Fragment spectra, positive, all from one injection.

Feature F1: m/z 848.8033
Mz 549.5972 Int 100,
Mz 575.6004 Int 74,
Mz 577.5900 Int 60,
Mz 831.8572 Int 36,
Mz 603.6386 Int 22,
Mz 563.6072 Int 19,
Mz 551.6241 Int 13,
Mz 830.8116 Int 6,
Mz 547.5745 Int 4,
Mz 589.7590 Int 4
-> Ion formula probably C54H106NO5+. This scan alone may not settle the call. Estimated probability 0.87. Eluted at 72.1 min.
Fragment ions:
- 549.5972 C38H77O+
- 577.5900 C39H77O2+

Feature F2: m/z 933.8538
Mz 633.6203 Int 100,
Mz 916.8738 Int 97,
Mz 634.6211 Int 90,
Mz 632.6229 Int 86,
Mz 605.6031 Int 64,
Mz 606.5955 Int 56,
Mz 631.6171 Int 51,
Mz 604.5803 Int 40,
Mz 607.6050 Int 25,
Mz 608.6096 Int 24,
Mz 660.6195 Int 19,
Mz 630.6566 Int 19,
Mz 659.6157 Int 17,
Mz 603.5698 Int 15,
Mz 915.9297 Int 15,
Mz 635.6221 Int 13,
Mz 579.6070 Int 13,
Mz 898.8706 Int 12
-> Ion formula probably C58H113N2O6+. This scan alone may not settle the call. Estimated probability 0.72. Eluted at 72.1 min.
Fragment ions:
- 579.6070 C39H79O2+
- 607.6050 C40H79O3+
- 630.6566 C43H84NO+
- 633.6203 C42H81O3+
- 660.6195 C42H80N2O3+•

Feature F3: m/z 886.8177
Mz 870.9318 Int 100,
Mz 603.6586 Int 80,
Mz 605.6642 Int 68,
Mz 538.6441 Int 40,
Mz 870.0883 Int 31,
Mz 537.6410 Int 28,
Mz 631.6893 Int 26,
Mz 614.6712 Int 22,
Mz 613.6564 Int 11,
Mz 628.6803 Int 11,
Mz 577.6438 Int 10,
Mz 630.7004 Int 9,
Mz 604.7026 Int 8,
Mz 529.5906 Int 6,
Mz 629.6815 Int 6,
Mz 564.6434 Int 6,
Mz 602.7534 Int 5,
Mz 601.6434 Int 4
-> Ion formula probably C57H108NO5+. This scan alone may not settle the call. Eluted at 72.1 min.

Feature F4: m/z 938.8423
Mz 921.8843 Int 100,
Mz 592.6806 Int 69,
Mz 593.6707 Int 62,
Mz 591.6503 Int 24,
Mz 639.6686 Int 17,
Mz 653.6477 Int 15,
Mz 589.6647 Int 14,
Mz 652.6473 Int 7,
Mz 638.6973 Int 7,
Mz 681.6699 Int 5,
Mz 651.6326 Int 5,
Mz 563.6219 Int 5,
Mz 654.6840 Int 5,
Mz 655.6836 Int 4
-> Ion formula probably C61H110NO5+. What was isolated is the M+2 isotope of that ion. Eluted at 72.2 min.

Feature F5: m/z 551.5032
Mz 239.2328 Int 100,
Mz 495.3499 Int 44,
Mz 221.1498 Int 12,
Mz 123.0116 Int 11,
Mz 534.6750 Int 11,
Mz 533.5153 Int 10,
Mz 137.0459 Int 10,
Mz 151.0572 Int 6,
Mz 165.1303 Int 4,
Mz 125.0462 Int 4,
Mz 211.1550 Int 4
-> The ion is C35H67O4+. This scan alone may not settle the call. Eluted at 72.2 min.

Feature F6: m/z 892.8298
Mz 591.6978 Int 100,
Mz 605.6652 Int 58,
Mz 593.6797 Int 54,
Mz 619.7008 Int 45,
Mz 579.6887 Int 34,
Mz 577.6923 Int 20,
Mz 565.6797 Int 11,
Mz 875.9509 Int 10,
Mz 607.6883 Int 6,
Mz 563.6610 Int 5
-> Ion formula probably C56H110NO6+. Eluted at 72.2 min.

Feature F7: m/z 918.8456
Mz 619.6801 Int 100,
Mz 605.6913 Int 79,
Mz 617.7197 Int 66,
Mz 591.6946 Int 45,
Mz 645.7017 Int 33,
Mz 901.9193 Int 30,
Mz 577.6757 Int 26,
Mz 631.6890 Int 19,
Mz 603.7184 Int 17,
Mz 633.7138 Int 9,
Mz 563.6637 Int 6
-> Ion formula probably C58H112NO6+. Eluted at 72.3 min.

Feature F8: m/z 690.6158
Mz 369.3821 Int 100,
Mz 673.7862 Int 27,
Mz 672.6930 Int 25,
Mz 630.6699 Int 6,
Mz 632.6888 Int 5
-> Ion formula probably C47H80NO2+. This scan alone may not settle the call. Some main peaks are unassigned, so the spectrum may be mixed. Eluted at 72.3 min.

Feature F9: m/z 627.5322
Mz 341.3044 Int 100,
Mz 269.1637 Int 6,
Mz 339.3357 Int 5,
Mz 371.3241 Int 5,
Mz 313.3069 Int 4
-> Ion formula probably C41H71O4+. Eluted at 72.3 min.
Fragment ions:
- 341.3044 C21H41O3+

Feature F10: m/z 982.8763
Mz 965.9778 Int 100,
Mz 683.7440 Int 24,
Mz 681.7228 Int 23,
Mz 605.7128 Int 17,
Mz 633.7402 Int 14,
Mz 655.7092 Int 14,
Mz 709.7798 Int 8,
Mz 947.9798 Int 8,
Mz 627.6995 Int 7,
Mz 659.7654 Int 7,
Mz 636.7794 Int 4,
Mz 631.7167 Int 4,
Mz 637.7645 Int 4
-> Ion formula probably C63H116NO6+. Some main peaks are unassigned, so the spectrum may be mixed. Eluted at 72.3 min.

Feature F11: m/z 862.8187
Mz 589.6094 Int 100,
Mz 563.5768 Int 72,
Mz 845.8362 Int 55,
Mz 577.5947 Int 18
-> Ion formula probably C55H108NO5+. This scan alone may not settle the call. Eluted at 72.3 min.

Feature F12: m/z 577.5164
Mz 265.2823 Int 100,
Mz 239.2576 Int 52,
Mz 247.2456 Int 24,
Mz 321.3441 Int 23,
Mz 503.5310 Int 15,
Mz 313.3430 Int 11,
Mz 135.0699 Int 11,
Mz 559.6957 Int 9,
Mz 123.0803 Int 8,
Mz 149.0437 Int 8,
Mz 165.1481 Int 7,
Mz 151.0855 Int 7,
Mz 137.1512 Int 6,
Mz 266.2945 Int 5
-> The ion is C37H69O4+. This scan alone may not settle the call. Eluted at 72.3 min.

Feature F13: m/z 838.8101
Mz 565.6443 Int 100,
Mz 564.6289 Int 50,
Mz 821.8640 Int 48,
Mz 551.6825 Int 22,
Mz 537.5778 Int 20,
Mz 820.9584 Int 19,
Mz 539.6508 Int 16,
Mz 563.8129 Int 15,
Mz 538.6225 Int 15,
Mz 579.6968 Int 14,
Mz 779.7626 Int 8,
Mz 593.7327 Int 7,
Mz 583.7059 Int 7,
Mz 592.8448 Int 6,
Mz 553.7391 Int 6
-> Ion formula probably C53H106NO5+. What was isolated is the M+2 isotope of that ion. Eluted at 72.4 min.

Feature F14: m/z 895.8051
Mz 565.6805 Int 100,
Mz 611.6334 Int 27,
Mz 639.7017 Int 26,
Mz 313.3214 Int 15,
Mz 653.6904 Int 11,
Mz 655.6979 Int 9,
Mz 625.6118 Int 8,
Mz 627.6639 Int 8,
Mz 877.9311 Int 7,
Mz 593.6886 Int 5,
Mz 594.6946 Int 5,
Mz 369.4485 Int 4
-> The ion is C59H107O5+. This scan alone may not settle the call. Eluted at 72.4 min.

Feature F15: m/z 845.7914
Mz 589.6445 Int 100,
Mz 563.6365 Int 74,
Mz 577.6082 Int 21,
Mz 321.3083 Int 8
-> Ion formula probably C55H105O5+. This scan alone may not settle the call. Eluted at 72.4 min.

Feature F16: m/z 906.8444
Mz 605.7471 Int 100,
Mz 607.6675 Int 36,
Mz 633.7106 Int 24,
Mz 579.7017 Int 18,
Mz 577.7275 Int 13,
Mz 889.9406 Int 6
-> Ion formula probably C57H112NO6+. Eluted at 72.5 min.

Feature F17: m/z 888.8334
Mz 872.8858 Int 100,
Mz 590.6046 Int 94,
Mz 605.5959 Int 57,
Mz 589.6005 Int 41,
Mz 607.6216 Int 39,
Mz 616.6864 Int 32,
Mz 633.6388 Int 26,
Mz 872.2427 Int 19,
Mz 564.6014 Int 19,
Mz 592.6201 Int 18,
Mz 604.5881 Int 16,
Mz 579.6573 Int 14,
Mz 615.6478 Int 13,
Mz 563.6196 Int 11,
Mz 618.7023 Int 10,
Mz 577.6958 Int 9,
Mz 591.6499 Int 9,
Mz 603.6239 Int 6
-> Ion formula probably C57H110NO5+. This scan alone may not settle the call. Eluted at 72.5 min.

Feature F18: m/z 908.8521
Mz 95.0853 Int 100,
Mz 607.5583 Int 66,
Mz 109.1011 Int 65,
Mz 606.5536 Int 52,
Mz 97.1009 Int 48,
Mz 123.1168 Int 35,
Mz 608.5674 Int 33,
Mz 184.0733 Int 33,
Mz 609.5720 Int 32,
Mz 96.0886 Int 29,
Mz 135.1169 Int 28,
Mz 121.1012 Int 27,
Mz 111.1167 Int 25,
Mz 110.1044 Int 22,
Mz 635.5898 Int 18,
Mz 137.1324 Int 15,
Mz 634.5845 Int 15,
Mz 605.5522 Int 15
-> Small ions: 137.1324 C10H17+, 135.1169 C10H15+, 123.1168 C9H15+, 121.1012 C9H13+, 111.1167 C8H15+, 109.1011 C8H13+, 97.1009 C7H13+, 95.0853 C7H11+. Eluted at 72.5 min.

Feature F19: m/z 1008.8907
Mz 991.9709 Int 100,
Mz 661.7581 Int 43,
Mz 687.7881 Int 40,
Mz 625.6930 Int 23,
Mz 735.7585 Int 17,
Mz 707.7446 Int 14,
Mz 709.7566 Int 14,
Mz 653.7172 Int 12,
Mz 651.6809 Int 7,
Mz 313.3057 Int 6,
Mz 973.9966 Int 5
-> Ion formula probably C65H118NO6+. Eluted at 72.6 min.

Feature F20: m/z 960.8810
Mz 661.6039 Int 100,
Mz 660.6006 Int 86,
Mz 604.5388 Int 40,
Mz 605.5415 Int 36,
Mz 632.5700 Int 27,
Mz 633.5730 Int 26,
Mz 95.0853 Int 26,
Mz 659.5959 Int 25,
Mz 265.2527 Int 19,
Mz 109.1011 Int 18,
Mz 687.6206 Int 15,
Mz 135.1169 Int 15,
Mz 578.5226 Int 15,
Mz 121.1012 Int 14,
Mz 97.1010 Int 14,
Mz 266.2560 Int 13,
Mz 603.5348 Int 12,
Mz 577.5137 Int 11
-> The ion is C61H116NO6+. What was isolated is the M+2 isotope of that ion. Eluted at 72.6 min.

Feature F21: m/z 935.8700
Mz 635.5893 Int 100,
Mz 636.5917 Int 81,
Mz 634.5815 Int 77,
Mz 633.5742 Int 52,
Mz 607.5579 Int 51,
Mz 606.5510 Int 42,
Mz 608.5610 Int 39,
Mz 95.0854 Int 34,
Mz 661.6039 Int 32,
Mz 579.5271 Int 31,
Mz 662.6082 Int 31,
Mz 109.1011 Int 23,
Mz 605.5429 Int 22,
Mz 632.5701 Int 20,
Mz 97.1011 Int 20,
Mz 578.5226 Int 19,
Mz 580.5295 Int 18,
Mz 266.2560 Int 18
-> Small ions: 109.1011 C8H13+, 97.1011 C7H13+, 95.0854 C7H11+. Eluted at 72.6 min.

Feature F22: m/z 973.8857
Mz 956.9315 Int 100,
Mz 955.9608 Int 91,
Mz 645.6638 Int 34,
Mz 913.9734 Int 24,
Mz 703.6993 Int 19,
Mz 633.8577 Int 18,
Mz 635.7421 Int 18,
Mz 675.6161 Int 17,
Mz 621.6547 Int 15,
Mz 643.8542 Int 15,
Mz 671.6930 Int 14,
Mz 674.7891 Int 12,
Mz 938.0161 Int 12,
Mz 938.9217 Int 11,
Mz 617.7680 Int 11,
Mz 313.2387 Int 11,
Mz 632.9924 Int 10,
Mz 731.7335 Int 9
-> Ion formula probably C61H117N2O6+. Another ion of the same compound would help confirm this. Eluted at 72.6 min.

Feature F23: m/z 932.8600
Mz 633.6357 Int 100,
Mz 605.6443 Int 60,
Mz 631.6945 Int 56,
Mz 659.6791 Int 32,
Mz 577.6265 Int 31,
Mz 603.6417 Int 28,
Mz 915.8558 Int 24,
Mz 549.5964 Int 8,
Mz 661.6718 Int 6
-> Ion formula probably C59H114NO6+. This scan alone may not settle the call. Eluted at 72.7 min.

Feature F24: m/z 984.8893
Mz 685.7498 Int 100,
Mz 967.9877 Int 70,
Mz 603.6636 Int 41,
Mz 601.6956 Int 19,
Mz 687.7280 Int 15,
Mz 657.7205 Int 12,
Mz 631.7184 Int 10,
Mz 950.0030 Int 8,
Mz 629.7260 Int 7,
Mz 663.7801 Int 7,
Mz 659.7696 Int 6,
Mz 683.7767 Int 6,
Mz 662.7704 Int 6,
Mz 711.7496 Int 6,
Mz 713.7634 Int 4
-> Ion formula probably C63H118NO6+. Eluted at 72.7 min.

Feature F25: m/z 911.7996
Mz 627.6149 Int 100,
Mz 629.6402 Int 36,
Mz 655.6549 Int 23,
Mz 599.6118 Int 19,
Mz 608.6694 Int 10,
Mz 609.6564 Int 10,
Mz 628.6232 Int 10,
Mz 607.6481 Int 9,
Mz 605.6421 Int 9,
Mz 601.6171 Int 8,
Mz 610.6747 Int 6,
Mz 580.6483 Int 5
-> The ion is C57H108NaO6+. This scan alone may not settle the call. Eluted at 72.7 min.

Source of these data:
Sample origin: Homo sapiens
Acquired on: LTQ Orbitrap Velos
This injection: time: 3 hours; material: Calu-3 2B4 cells; method: lipidomics, positive mode; treatment: icMERS-CoV infection
Project: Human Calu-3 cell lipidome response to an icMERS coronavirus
